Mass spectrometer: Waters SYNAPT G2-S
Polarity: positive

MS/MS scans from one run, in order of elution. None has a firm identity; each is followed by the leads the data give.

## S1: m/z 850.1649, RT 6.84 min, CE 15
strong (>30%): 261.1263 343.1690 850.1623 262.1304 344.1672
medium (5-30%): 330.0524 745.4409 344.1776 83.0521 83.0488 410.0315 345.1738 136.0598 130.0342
Likely formula C26H42N7O17P3S ([M+H]+, ion C26H43N7O17P3S+). Class: Fatty Acyls. (p = 0.84).
Structure candidates for C26H42N7O17P3S [M+H]+, most likely first: methylcrotonyl-CoA, CC=C(C)C(=O)SCCNC(=O)CCNC(=O)C(O)C(C)(C)COP(=O)(O)OP(=O)(O)OCC1OC(n2cnc3c(N)ncnc32)C(O)C1OP(=O)(O)O, p=0.15 | pentenoyl-CoA, CCC=CC(=O)SCCNC(=O)CCNC(=O)C(O)C(C)(C)COP(=O)(O)OP(=O)(O)OCC1OC(n2cnc3c(N)ncnc32)C(O)C1OP(=O)(O)O, p=0.08 | C=CC(C)C(=O)SCCNC(=O)CCNC(=O)C(O)C(C)(C)COP(=O)(O)OP(=O)(O)OCC1OC(n2cnc3c(N)ncnc32)C(O)C1OP(=O)(O)O, p=0.04 | 3-methylcrotonyl-coa, CC(C)=CC(=O)SCCNC(=O)CCNC(=O)C(O)C(C)(C)COP(=O)(O)OP(=O)(O)OCC1OC(n2cnc3c(N)ncnc32)C(O)C1OP(=O)(O)O, p=0.04 | not listed, p=0.69
Peaks: m/z 850.1623 C26H43N7O17P3S+ precursor | m/z 83.0488 C5H7O+

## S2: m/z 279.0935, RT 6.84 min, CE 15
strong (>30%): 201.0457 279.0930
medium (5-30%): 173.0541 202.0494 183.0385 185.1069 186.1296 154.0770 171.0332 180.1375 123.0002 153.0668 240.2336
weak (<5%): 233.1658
[M+H]+ of C18H15OP; best candidate, uncertain: Triphenylphosphine oxide, O=P(c1ccccc1)(c1ccccc1)c1ccccc1. Class: Benzene and substituted derivatives. This scan alone may not settle the call. (p = 0.57).
Structure candidates for C18H15OP [M+H]+, most likely first: Triphenylphosphine oxide, O=P(c1ccccc1)(c1ccccc1)c1ccccc1, p=0.57 | not listed, p=0.43
Peaks: m/z 279.0930 C18H16OP+ precursor | m/z 201.0457 C12H10OP+ (loss of C6H6) | m/z 123.0002 C6H4OP+

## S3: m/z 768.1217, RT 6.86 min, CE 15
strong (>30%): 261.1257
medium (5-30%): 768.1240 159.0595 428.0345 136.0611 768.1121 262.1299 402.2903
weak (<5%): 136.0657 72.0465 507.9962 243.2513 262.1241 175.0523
Likely formula C21H36N7O16P3S ([M+H]+, ion C21H37N7O16P3S+). Class: Purine nucleotides. (p = 0.94).
Structure candidates for C21H36N7O16P3S [M+H]+, most likely first: Coenzyme a, CC(C)(COP(=O)(O)OP(=O)(O)OCC1OC(n2cnc3c(N)ncnc32)C(O)C1OP(=O)(O)O)C(O)C(=O)NCCC(=O)NCCS, p=0.30 | not listed, p=0.70
Peaks: m/z 768.1240 C21H37N7O16P3S+ precursor | m/z 768.1121 C21H37N7O16P3S+ precursor | m/z 243.2513 C13H31N4+ | m/z 159.0595 C6H11N2OS+

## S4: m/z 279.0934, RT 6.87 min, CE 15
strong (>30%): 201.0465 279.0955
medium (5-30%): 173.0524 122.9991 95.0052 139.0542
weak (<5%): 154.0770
[M+H]+ of C18H15OP; best candidate, uncertain: Triphenylphosphine oxide, O=P(c1ccccc1)(c1ccccc1)c1ccccc1. Class: Benzene and substituted derivatives. (p = 0.68).
Structure candidates for C18H15OP [M+H]+, most likely first: Triphenylphosphine oxide, O=P(c1ccccc1)(c1ccccc1)c1ccccc1, p=0.68 | not listed, p=0.32
Peaks: m/z 201.0465 C12H10OP+ (loss of C6H6) | m/z 122.9991 C6H4OP+

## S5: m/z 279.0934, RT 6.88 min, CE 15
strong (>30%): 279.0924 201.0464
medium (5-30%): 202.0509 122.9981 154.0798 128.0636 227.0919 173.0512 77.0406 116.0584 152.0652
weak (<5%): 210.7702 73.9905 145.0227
[M+H]+ of C18H15OP, probably Triphenylphosphine oxide, O=P(c1ccccc1)(c1ccccc1)c1ccccc1. Class: Benzene and substituted derivatives. This scan alone may not settle the call. (p = 0.88).
Structure candidates for C18H15OP [M+H]+, most likely first: Triphenylphosphine oxide, O=P(c1ccccc1)(c1ccccc1)c1ccccc1, p=0.88 | not listed, p=0.12
Peaks: m/z 279.0924 C18H16OP+ precursor | m/z 201.0464 C12H10OP+ (loss of C6H6) | m/z 122.9981 C6H4OP+

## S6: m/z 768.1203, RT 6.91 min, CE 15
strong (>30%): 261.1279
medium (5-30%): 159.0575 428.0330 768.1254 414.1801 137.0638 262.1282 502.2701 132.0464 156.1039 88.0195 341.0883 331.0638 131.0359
[M+H]+ of C21H36N7O16P3S, probably Coenzyme a, CC(C)(COP(=O)(O)OP(=O)(O)OCC1OC(n2cnc3c(N)ncnc32)C(O)C1OP(=O)(O)O)C(O)C(=O)NCCC(=O)NCCS. Class: Purine nucleotides. (p = 0.79).
Structure candidates for C21H36N7O16P3S [M+H]+, most likely first: Coenzyme a, CC(C)(COP(=O)(O)OP(=O)(O)OCC1OC(n2cnc3c(N)ncnc32)C(O)C1OP(=O)(O)O)C(O)C(=O)NCCC(=O)NCCS, p=0.79 | CC(C)(COP(=O)(O)OP(=O)(O)OCC1OC(n2cnc3c(N)ncnc32)C(OP(=O)(O)O)C1O)C(O)C(=O)NCCC(=O)NCCS, p=0.11 | CC(C)(CC(O)C(=O)NCCC(=O)NCCS)OP(=O)(O)OP(=O)(O)OCC1OC(n2cnc3c(N)ncnc32)C(O)C1OP(=O)(O)O, p=0.03 | not listed, p=0.07
Peaks: m/z 768.1254 C21H37N7O16P3S+ precursor | m/z 132.0464 C5H10NOS+

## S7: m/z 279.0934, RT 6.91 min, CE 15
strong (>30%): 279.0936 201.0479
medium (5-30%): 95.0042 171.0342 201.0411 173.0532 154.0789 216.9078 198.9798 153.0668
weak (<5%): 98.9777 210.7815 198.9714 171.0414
[M+H]+ of C18H15OP, probably Triphenylphosphine oxide, O=P(c1ccccc1)(c1ccccc1)c1ccccc1. Class: Benzene and substituted derivatives. This scan alone may not settle the call. (p = 0.79).
Structure candidates for C18H15OP [M+H]+, most likely first: Triphenylphosphine oxide, O=P(c1ccccc1)(c1ccccc1)c1ccccc1, p=0.79 | not listed, p=0.21
Peaks: m/z 279.0936 C18H16OP+ precursor | m/z 201.0479 C12H10OP+ (loss of C6H6)

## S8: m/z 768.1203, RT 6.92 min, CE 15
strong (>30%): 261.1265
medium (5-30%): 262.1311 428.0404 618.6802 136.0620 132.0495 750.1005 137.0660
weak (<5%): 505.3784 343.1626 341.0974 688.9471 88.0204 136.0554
[M+H]+ of C21H36N7O16P3S, probably Coenzyme a, CC(C)(COP(=O)(O)OP(=O)(O)OCC1OC(n2cnc3c(N)ncnc32)C(O)C1OP(=O)(O)O)C(O)C(=O)NCCC(=O)NCCS. Class: Purine nucleotides. (p = 0.78).
Structure candidates for C21H36N7O16P3S [M+H]+, most likely first: Coenzyme a, CC(C)(COP(=O)(O)OP(=O)(O)OCC1OC(n2cnc3c(N)ncnc32)C(O)C1OP(=O)(O)O)C(O)C(=O)NCCC(=O)NCCS, p=0.78 | CC(C)(COP(=O)(O)OP(=O)(O)OCC1OC(n2cnc3c(N)ncnc32)C(OP(=O)(O)O)C1O)C(O)C(=O)NCCC(=O)NCCS, p=0.10 | CC(C)(CC(O)C(=O)NCCC(=O)NCCS)OP(=O)(O)OP(=O)(O)OCC1OC(n2cnc3c(N)ncnc32)C(O)C1OP(=O)(O)O, p=0.04 | not listed, p=0.08
Peaks: m/z 750.1005 C21H35N7O15P3S+ (loss of H2O) | m/z 88.0204 C3H6NS+
